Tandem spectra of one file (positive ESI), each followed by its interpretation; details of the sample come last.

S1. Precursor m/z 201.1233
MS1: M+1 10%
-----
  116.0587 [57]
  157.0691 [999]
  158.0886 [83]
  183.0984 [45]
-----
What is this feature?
Tentative composition C9H17N2O3+. This scan alone may not settle the call. Some main peaks are unassigned, so the spectrum may be mixed. tR 490 s. Collision energy 35.

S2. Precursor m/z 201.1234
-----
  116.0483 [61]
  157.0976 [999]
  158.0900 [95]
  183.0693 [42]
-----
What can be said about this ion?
Tentative composition C9H17N2O3+. This scan alone may not settle the call. Estimated probability 0.90. tR 491 s. Collision energy 35.
Ranked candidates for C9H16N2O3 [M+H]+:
- 0.08 N-(2-ethenoxyethyl)-N'-propan-2-yloxamide, C=COCCNC(=O)C(=O)NC(C)C
- 0.05 1,3-bis(2-ethenoxyethyl)urea, C=COCCNC(=O)NCCOC=C
- 0.87 something else
Assigned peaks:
- 157.0976 C7H13N2O2+ loss of C2H4O
- 116.0483 C8H6N+ loss of CH11NO3

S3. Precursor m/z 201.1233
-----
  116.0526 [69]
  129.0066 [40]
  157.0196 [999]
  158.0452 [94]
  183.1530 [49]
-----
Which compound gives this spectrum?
Tentative composition C9H17N2O3+. This scan alone may not settle the call. Some main peaks are unassigned, so the spectrum may be mixed. tR 487 s. Collision energy 35.

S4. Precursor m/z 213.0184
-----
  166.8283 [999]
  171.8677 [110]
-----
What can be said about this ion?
Likely inorganic or metal-containing ion. Estimated probability 0.65. tR 313 s. Collision energy 35.

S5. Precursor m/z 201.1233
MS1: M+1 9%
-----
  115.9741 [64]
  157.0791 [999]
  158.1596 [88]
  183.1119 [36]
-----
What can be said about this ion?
Tentative composition C9H17N2O3+. This scan alone may not settle the call. Some main peaks are unassigned, so the spectrum may be mixed. tR 495 s. Collision energy 35.

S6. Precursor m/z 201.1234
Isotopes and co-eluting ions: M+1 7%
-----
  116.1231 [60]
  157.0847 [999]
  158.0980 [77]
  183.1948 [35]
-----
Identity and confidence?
Tentative composition C9H17N2O3+. This scan alone may not settle the call. Estimated probability 0.74. tR 494 s. Collision energy 35.
Assigned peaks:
- 157.0847 C8H13O3+ loss of CH4N2

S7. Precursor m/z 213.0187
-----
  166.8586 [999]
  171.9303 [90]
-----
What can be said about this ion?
Likely inorganic or metal-containing ion. Estimated probability 0.65. tR 310 s. Collision energy 35.

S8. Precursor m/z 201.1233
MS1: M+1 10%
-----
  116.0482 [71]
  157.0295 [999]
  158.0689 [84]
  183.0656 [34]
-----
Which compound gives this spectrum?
Tentative composition C9H17N2O3+. This scan alone may not settle the call. Some main peaks are unassigned, so the spectrum may be mixed. tR 494 s. Collision energy 35.

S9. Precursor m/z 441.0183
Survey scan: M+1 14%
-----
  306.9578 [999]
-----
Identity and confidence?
Likely inorganic or metal-containing ion. Estimated probability 0.65. tR 455 s. Collision energy 35.

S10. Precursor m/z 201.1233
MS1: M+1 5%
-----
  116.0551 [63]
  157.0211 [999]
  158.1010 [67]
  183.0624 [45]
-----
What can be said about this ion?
Tentative composition C9H17N2O3+. This scan alone may not settle the call. Some main peaks are unassigned, so the spectrum may be mixed. tR 493 s. Collision energy 35.

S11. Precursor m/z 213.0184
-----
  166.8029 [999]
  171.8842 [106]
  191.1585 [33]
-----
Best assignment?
Likely inorganic or metal-containing ion. Estimated probability 0.65. tR 313 s. Collision energy 35.

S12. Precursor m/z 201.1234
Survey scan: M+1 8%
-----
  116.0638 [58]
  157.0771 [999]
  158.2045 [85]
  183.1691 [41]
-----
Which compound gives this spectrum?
Tentative composition C9H17N2O3+. This scan alone may not settle the call. Some main peaks are unassigned, so the spectrum may be mixed. tR 489 s. Collision energy 35.

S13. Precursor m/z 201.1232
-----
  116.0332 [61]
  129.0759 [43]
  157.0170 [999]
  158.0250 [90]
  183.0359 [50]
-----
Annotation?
Tentative composition C9H17N2O3+. This scan alone may not settle the call. Some main peaks are unassigned, so the spectrum may be mixed. tR 488 s. Collision energy 35.

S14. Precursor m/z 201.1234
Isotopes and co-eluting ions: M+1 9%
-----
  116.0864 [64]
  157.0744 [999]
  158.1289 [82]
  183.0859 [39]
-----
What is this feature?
Tentative composition C9H17N2O3+. This scan alone may not settle the call. Estimated probability 0.74. tR 492 s. Collision energy 35.

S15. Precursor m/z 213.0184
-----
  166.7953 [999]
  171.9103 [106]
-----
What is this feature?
Likely inorganic or metal-containing ion. Estimated probability 0.65. tR 310 s. Collision energy 35.

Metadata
Listed for the study as a whole: Lotus japonicus, blank sample
Acquired on: LTQ-FT (Thermo Fisher Scientific)
Sample metadata: ecotype: MG-20; tissue: flower; organism: Lotus japonicus
Data set: Lotus japonicus flower metabolite analysis
Repository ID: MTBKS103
